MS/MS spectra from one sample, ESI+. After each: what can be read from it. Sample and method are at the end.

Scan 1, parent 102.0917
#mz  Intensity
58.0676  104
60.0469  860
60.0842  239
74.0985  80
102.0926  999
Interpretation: Tentative composition C5H12NO+. Observed at 3.5 min.

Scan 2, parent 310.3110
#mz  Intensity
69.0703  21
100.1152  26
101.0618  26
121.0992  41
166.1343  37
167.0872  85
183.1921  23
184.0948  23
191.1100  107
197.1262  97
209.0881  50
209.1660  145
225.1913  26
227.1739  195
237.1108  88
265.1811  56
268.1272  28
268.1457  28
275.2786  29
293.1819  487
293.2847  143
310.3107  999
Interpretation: Tentative composition C20H40NO+. A better scan would help confirm this. Observed at 3.6 min.

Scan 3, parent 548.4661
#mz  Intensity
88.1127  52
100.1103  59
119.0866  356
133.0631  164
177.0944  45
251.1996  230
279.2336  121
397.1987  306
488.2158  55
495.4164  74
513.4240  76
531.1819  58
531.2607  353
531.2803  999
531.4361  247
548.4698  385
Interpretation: Fragments with one fitting formula: 119.0866 C9H11+, 88.1127 C5H14N+. Observed at 3.6 min.

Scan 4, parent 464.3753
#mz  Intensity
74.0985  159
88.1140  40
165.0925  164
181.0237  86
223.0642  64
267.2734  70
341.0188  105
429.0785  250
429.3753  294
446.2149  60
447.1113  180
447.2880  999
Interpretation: Tentative composition C28H50NO4+. A better scan would help confirm this. Much of the strong signal is not assigned to this ion. Observed at 3.6 min.

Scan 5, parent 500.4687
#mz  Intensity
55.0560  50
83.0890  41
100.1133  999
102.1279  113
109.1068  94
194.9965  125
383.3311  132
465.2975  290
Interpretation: Candidate ion formulas, none certain: C30H62NO4+ 0.63. Assuming C30H62NO4+: assigned ions: 102.1279 C6H16N+, 100.1133 C6H14N+. Observed at 3.6 min.

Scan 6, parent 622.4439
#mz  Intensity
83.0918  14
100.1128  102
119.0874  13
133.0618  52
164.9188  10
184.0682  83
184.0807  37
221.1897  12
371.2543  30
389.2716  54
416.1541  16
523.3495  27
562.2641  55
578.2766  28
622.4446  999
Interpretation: Composition C32H65NO8P+; not identified further. A better scan would help confirm this. Observed at 3.6 min.

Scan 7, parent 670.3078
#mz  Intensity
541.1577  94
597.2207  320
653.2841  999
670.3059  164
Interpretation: Candidate ion formulas, none certain: C32H48NO14+ 0.63. If right, neutral C32H44O14, [M+NH4]+. Assuming C32H48NO14+: main product ions: 653.2841 C32H45O14+, 597.2207 C28H37O14+, 541.1577 C24H29O14+. Neutral losses: NH3 to 653.2841. Observed at 3.7 min.

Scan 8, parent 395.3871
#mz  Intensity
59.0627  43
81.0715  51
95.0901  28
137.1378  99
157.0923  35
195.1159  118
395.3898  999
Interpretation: Composition C26H51O2+; not identified further. A better scan would help confirm this. Observed at 3.7 min.

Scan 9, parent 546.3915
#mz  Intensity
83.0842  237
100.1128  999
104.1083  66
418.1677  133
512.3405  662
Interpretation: Fragments with one fitting formula: 104.1083 C5H14NO+, 100.1128 C6H14N+. Observed at 3.7 min.

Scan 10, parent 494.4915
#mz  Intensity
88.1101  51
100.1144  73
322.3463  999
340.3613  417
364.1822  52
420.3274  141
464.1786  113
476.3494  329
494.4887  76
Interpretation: Tentative composition C32H64NO2+. A better scan would help confirm this. Observed at 3.7 min.

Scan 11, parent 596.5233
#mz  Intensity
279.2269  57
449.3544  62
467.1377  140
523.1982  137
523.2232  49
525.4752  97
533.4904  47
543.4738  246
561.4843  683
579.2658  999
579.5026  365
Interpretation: Tentative composition C36H70NO5+. This ion alone may not settle the call. Observed at 3.7 min.

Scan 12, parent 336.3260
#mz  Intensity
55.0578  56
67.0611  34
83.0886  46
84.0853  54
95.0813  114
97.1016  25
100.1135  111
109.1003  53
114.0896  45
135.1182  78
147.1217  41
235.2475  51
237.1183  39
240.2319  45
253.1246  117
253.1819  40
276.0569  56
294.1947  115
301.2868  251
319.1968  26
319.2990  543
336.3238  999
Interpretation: Fragments with one fitting formula: 135.1182 C10H15+, 100.1135 C6H14N+. Observed at 3.8 min.

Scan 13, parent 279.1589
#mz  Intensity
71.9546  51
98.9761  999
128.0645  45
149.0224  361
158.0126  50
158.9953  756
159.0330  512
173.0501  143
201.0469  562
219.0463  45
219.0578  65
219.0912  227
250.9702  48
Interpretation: Reads as calcium adduct ion (CaC10H27N2O4+). (p = 0.73). Observed at 3.9 min.

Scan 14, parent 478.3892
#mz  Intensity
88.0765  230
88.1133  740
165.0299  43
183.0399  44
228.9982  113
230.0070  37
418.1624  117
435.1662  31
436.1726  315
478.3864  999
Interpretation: Fragments with one fitting formula: 88.1133 C5H14N+, 88.0765 C4H10NO+. Observed at 3.9 min.

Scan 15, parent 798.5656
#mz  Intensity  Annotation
184.0750  233  C5H15NO4P+
391.2946  57
780.5551  999  C44H79NO8P+
798.5616  576  C44H81NO9P+ (precursor)
Interpretation: C44H81NO9P+; most likely C44H80NO9P as [M+H]+. No structure assigned. Class: Glycerophospholipids. (p = 0.89). Observed at 3.9 min.

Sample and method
Run type: pooled QC
Method: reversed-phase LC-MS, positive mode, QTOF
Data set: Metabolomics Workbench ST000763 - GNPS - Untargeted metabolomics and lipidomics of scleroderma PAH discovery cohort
